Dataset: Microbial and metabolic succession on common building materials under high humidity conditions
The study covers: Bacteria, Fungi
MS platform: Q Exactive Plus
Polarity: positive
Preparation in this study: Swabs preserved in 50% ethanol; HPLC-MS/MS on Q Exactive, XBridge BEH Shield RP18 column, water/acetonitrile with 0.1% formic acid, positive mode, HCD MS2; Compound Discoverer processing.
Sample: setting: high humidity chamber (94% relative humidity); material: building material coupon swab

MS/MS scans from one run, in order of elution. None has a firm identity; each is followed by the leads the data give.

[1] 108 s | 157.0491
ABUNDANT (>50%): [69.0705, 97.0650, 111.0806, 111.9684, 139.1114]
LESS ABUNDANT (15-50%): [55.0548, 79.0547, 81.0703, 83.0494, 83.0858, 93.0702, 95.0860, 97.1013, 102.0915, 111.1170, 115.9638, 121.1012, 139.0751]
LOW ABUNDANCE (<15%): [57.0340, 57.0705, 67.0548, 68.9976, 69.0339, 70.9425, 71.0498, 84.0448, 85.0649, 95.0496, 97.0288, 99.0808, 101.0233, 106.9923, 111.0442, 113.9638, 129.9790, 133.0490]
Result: Composition C7H9O4+; not identified further. A better scan would help confirm this.

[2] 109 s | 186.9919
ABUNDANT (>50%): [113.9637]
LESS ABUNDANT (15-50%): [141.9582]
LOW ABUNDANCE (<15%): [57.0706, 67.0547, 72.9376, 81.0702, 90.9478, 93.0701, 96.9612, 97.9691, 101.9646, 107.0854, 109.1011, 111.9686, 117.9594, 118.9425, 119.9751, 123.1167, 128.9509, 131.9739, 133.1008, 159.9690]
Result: Likely inorganic or metal-containing ion.

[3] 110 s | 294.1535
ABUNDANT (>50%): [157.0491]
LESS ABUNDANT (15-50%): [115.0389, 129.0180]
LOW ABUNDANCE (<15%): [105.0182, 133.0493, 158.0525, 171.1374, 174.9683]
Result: [M+NH4]+ of C12H20O7, probably Triethyl citrate, CCOC(=O)CC(O)(CC(=O)OCC)C(=O)OCC. Class: Carboxylic acids and derivatives.
Fragment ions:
115.0389 C5H7O3+
129.0180 C5H5O4+
133.0493 C5H9O4+
157.0491 C7H9O4+
Structure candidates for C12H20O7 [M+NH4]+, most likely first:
Triethyl citrate, CCOC(=O)CC(O)(CC(=O)OCC)C(=O)OCC: 0.88
other: 0.12

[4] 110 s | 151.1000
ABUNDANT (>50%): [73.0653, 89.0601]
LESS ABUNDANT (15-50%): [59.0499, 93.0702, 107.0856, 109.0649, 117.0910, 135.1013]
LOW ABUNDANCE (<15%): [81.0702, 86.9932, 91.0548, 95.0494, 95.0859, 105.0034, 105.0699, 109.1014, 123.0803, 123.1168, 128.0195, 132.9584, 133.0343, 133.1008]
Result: Fragments with one fitting formula: 123.0803 C8H11O+, 109.1014 C8H13+, 109.0649 C7H9O+, 107.0856 C8H11+, 105.0699 C8H9+, 93.0702 C7H9+, 91.0548 C7H7+, 81.0702 C6H9+.

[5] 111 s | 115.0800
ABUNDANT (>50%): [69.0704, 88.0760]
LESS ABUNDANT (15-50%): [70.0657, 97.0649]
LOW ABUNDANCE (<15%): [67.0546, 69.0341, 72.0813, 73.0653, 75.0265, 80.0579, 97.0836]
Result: Unassigned.

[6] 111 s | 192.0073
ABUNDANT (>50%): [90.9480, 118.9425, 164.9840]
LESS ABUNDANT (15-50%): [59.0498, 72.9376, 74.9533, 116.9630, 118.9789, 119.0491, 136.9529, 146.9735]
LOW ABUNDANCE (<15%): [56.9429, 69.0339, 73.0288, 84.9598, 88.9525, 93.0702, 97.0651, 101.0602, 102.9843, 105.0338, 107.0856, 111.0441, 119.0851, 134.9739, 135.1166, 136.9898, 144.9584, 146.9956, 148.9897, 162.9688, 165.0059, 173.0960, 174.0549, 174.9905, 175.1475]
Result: Likely inorganic or metal-containing ion.

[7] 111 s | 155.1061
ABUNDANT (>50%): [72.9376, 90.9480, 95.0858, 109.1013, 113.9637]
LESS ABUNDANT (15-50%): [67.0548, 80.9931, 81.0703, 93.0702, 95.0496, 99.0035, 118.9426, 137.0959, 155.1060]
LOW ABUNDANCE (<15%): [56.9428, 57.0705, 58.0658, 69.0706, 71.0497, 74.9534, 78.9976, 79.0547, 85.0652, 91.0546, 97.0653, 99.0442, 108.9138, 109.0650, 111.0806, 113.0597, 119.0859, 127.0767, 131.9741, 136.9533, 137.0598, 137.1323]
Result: Ion C9H15O2+, likely [M+H]+ of C9H14O2; structure open. Much of the strong signal is not assigned to this ion.

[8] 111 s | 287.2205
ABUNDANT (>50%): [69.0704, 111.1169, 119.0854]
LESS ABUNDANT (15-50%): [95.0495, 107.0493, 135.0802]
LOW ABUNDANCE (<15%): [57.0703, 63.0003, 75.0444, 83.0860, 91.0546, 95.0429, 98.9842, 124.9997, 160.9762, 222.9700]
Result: [M+H]+ of C16H30O4, probably 2,2,4-Trimethyl-1,3-pentadienol diisobutyrate, CC(C)C(=O)OCC(C)(C)C(OC(=O)C(C)C)C(C)C.
Fragment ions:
69.0704 C5H9+
75.0444 C3H7O2+
83.0860 C6H11+
91.0546 C7H7+
95.0495 C6H7O+
107.0493 C7H7O+
111.1169 C8H15+
119.0854 C9H11+
135.0802 C9H11O+
Structure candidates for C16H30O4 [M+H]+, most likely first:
2,2,4-Trimethyl-1,3-pentadienol diisobutyrate, CC(C)C(=O)OCC(C)(C)C(OC(=O)C(C)C)C(C)C: 0.80
other: 0.20

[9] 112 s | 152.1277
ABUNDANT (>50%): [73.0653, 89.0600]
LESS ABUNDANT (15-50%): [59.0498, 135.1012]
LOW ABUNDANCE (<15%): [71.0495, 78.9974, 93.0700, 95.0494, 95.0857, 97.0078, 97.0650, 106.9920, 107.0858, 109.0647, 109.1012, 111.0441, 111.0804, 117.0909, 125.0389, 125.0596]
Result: [M+NH4]+ of C6H14O3; a weak lead is 2-(2-Ethoxyethoxy)ethanol, CCOCCOCCO or something close to it. Class: Organooxygen compounds.
Fragment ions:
59.0498 C3H7O+
73.0653 C4H9O+
89.0600 C4H9O2+
117.0909 C6H13O2+
135.1012 C6H15O3+
Structure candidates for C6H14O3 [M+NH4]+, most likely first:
2-(2-Ethoxyethoxy)ethanol, CCOCCOCCO: 0.39
other: 0.61

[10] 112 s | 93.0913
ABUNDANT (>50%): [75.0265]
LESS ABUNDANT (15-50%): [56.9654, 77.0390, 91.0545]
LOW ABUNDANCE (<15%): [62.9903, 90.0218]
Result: Not annotated.

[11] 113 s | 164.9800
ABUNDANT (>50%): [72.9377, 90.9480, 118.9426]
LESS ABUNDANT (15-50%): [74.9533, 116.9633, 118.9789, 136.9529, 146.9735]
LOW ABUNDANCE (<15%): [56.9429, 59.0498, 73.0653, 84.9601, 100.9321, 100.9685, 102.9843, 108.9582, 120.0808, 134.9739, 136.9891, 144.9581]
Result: Likely inorganic or metal-containing ion.

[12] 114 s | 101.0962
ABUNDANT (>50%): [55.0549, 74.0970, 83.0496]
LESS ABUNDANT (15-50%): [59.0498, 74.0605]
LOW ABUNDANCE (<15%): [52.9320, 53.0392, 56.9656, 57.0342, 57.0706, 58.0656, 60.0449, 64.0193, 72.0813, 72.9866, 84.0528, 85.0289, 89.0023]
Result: Ion C6H13O+, likely [M+H]+ of C6H12O; structure open.

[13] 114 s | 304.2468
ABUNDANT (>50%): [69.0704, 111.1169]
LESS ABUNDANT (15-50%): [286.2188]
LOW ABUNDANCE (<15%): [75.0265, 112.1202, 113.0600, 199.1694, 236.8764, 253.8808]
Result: [M+NH4]+ of C16H30O4, probably 2,2,4-Trimethyl-1,3-pentadienol diisobutyrate, CC(C)C(=O)OCC(C)(C)C(OC(=O)C(C)C)C(C)C. Class: Carboxylic acids and derivatives.
Fragment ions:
69.0704 C5H9+
111.1169 C8H15+
113.0600 C6H9O2+
199.1694 C12H23O2+
Structure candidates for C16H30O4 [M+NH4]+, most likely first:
2,2,4-Trimethyl-1,3-pentadienol diisobutyrate, CC(C)C(=O)OCC(C)(C)C(OC(=O)C(C)C)C(C)C: 0.88
other: 0.12

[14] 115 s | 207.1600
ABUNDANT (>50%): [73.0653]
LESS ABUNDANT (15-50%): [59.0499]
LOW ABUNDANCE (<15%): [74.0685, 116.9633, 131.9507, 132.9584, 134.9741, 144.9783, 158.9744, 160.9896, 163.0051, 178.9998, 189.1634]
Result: Fragments with one fitting formula: 73.0653 C4H9O+, 59.0499 C3H7O+.

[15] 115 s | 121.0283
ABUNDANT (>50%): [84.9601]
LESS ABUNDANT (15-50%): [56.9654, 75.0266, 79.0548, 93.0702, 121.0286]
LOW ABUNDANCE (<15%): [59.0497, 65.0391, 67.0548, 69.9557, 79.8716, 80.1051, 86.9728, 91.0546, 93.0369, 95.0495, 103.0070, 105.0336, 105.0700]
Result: Tentative composition C7H5O2+. A better scan would help confirm this. Much of the strong signal is not assigned to this ion.
